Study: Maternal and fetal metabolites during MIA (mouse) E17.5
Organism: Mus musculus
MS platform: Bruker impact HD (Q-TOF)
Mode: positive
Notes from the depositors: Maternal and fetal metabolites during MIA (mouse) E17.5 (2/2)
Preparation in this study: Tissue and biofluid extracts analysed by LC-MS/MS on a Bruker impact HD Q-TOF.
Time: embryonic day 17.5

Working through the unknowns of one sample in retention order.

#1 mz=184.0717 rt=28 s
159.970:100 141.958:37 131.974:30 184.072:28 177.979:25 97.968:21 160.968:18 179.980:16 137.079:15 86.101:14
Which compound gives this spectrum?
Ion formula probably C5H15NO4P+. This scan alone may not settle the call. Some main peaks are unassigned, so the spectrum may be mixed.

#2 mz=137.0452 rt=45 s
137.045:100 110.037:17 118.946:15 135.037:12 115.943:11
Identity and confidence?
Ion formula probably C5H5N4O+.

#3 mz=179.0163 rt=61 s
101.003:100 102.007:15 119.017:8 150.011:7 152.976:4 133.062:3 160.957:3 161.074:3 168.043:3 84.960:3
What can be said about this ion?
Ion formula probably C4H12NaO2S2+. The call may need more than this one scan. (p = 0.70).
Assigned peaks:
  101.003 C2H6NaOS+ (loss of C2H6OS)

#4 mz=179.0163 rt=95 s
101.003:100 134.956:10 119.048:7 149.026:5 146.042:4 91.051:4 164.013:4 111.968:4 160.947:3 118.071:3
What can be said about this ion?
Ion formula probably C4H12NaO2S2+. The call may need more than this one scan. (p = 0.62).
Assigned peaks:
  101.003 C2H6NaOS+ (loss of C2H6OS)

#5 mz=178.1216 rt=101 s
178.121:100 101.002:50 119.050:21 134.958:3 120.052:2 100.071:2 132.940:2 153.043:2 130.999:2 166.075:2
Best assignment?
Ion formula probably C11H16NO+. This scan alone may not settle the call.

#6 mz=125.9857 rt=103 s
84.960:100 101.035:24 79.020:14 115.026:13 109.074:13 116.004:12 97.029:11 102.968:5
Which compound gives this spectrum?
Likely inorganic or metal-containing ion. (p = 0.80)

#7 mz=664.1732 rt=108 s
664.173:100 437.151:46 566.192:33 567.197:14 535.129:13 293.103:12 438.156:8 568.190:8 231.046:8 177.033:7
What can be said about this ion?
Mass differences fit H3PO4 to 566.192, C5H7NO3 to 535.129. Formula: undetermined. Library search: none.

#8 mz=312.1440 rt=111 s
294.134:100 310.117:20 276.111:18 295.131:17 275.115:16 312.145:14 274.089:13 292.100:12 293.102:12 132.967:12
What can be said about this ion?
Mass differences fit H2O to 294.134. Tentative formulas, best first: C15H22NO6+, score 0.51. Top candidate: [M+H]+ of C15H21NO6. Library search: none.

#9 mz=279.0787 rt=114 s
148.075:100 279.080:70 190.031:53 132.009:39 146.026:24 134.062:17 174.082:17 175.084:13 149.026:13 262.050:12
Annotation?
Ion formula probably C13H15N2O3S+. This scan alone may not settle the call. (p = 0.72).
Assigned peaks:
  279.080 C13H15N2O3S+ (precursor)
  190.031 C10H8NOS+ (loss of C3H7NO2)
  149.026 C5H9O3S+ (loss of C8H6N2)
  148.075 C9H10NO+ (loss of C4H5NO2S)
  146.026 C5H8NO2S+ (loss of C8H7NO)
Possible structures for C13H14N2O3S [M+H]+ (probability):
  O=C(O)C1CSC(Cc2c[nH]c3ccc(O)cc23)N1: 0.27
  something else: 0.73

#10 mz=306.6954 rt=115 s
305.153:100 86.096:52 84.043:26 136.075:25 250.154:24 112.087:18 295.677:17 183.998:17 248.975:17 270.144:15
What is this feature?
Small ions: 86.096 C5H12N+. Formula: undetermined. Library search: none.

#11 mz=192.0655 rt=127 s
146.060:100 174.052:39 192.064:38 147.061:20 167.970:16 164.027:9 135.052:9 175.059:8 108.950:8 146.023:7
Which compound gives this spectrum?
[M+H]+ of C10H9NO3, probably (2-oxo-2,3-dihydro-1H-indol-3-yl)acetic acid, O=C(O)CC1C(O)=Nc2ccccc21. This scan alone may not settle the call. (p = 0.73).
Assigned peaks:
  192.064 C10H10NO3+ (precursor)
  146.060 C9H8NO+ (loss of CH2O2)
Possible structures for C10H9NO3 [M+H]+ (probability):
  (2-oxo-2,3-dihydro-1H-indol-3-yl)acetic acid, O=C(O)CC1C(O)=Nc2ccccc21: 0.73
  4-hydroxy-1,2-dihydroquinoline-2-carboxylic acid, O=C(O)C1C=C(O)c2ccccc2N1: 0.03
  something else: 0.24

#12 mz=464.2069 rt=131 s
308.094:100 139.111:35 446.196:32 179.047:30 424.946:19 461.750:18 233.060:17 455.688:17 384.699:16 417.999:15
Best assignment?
Mass differences fit H2O to 446.196. Formula: undetermined. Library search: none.

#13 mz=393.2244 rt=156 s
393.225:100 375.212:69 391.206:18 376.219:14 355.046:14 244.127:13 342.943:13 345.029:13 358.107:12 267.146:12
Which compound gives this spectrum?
[M+Na]+ of C20H34O6; best candidate, uncertain: 6-keto-PGF1a, CCCCCC(O)C=CC1C(O)CC(O)C1CC(=O)CCCCC(=O)O.

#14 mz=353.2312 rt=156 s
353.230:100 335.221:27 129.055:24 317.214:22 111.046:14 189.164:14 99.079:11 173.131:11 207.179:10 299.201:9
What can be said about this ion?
The ion is C20H33O5+.

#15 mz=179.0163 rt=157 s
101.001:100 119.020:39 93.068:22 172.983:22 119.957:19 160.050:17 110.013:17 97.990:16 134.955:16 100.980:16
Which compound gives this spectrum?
Ion formula probably C4H12NaO2S2+. Another ion of the same compound would help confirm this. Some main peaks are unassigned, so the spectrum may be mixed.

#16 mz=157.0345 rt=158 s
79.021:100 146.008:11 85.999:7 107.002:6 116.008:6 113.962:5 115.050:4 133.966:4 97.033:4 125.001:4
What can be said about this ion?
Ion formula probably C4H13O2S2+. (p = 0.89).
Assigned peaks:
  79.021 C2H7OS+ (loss of C2H6OS)

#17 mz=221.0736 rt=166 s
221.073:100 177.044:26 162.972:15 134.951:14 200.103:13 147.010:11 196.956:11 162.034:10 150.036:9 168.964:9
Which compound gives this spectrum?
Ion formula probably C11H13N2OS+.

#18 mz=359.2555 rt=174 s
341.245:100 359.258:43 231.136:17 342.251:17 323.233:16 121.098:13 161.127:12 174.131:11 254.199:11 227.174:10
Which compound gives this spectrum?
Ion formula probably C23H35O3+. This scan alone may not settle the call. (p = 0.86).
Assigned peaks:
  359.258 C23H35O3+ (precursor)
  341.245 C23H33O2+ (loss of H2O)
  231.136 C15H19O2+ (loss of C8H16O)
Possible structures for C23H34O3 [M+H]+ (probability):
  CC12CCCCC1CCC1C2CCC2(C)C(C3=CC(=O)OC3)CCC12O: 0.12
  something else: 0.88

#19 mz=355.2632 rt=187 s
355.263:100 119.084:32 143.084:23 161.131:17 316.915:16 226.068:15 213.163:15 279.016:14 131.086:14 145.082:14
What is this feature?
Ion formula probably C24H35O2+. Some main peaks are unassigned, so the spectrum may be mixed.

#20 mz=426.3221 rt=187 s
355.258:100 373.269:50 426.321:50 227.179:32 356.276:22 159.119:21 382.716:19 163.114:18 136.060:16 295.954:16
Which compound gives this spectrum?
Ion formula probably C24H44NO5+. Some main peaks are unassigned, so the spectrum may be mixed.

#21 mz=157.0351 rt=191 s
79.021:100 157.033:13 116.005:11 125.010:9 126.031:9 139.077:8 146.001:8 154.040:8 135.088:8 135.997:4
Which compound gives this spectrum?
Ion formula probably C4H13O2S2+. (p = 0.89).
Assigned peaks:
  157.033 C4H13O2S2+ (precursor)
  79.021 C2H7OS+ (loss of C2H6OS)

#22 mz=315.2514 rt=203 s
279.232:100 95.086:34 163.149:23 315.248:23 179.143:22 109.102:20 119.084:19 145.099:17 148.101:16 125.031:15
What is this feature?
Ion formula probably C18H35O4+. Some main peaks are unassigned, so the spectrum may be mixed.

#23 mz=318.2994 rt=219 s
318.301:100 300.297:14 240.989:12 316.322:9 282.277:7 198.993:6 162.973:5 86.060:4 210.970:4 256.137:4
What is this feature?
Ion formula probably C18H40NO3+.

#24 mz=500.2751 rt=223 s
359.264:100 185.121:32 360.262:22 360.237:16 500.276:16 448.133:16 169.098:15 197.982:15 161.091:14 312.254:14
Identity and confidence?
The ion is C25H43NO7P+. This scan alone may not settle the call.

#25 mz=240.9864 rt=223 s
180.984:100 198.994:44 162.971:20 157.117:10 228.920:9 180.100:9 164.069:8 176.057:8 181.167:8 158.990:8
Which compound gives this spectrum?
Likely inorganic or metal-containing ion. (p = 0.80)

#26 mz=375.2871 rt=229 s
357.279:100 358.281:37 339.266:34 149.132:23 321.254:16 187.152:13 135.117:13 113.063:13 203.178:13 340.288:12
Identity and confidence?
Ion formula probably C24H39O3+. (p = 0.84).
Assigned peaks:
  357.279 C24H37O2+ (loss of H2O)
  339.266 C24H35O+ (loss of 2 H2O)
  203.178 C15H23+ (loss of C9H16O3)
  149.132 C11H17+

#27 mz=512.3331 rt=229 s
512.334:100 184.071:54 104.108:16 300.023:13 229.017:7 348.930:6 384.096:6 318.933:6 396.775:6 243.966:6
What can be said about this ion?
Ion formula probably C24H51NO8P+.

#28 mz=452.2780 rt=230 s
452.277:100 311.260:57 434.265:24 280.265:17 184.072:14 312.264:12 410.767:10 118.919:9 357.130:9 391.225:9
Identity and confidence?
Ion formula probably C21H43NO7P+.

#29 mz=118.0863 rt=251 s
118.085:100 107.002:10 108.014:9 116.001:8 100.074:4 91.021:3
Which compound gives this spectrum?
The ion is C5H12NO2+.

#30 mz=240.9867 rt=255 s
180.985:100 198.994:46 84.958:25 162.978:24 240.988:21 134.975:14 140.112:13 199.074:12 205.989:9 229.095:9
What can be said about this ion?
Likely inorganic or metal-containing ion. (p = 0.80)

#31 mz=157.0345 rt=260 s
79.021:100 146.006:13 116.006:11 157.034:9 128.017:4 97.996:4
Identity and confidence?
Ion formula probably C4H13O2S2+. (p = 0.89).
Assigned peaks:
  157.034 C4H13O2S2+ (precursor)
  79.021 C2H7OS+ (loss of C2H6OS)

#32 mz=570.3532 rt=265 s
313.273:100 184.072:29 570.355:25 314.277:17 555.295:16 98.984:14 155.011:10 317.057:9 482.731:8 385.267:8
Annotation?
Ion formula probably C30H53NO7P+. Likely class: Glycerophospholipids. (p = 0.77).
Assigned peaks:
  570.355 C30H53NO7P+ (precursor)
  313.273 C19H37O3+
  184.072 C5H15NO4P+
  155.011 C3H8O5P+
  98.984 H4O4P+

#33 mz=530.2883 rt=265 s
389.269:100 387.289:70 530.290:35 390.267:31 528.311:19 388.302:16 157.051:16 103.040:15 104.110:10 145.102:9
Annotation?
Ion formula probably C26H45NO8P+.
Assigned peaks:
  530.290 C26H45NO8P+ (precursor)
  389.269 C24H37O4+ (loss of C2H8NO4P)
  387.289 C25H39O3+ (loss of CH6NO5P)
  157.051 C10H7NO+•

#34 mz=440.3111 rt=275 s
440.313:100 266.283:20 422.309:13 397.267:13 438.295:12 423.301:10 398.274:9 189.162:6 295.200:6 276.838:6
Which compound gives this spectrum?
Formula: undetermined. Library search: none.
